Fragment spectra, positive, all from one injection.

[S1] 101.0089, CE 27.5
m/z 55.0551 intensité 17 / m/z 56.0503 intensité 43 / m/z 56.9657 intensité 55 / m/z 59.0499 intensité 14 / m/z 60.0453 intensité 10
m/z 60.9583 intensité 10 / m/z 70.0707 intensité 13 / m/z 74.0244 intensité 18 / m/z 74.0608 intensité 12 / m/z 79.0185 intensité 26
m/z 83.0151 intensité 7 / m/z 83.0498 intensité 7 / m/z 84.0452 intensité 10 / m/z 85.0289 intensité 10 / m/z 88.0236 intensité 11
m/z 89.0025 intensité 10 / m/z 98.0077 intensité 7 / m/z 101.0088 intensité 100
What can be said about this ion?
Formula: undetermined. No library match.

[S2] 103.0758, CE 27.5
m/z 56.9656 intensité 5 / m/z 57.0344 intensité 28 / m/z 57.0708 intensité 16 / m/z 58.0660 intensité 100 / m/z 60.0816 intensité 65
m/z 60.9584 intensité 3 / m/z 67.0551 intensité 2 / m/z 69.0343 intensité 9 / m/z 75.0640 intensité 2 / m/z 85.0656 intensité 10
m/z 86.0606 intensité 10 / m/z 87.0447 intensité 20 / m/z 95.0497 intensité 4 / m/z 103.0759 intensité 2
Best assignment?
Mass differences fit CH2O2 to 57.0708, C2H6O to 57.0344. Formula: undetermined. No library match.

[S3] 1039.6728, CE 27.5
m/z 81.0705 intensité 2 / m/z 86.0970 intensité 50 (C5H12N+) / m/z 98.9846 intensité 5 (H4O4P+) / m/z 104.1074 intensité 97 (C5H14NO+) / m/z 125.0000 intensité 28 (C2H6O4P+)
m/z 184.0733 intensité 100 (C5H15NO4P+) / m/z 502.3291 intensité 8 (C26H49NO6P+) / m/z 520.3395 intensité 95 / m/z 1039.6755 intensité 8 (C52H101N2O14P2+ (precursor))
Which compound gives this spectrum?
Best ion formula, uncertain: C52H101N2O14P2+.

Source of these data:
Source given for the study: Rostellularia procumbens
MS platform: Q Exactive
Dataset: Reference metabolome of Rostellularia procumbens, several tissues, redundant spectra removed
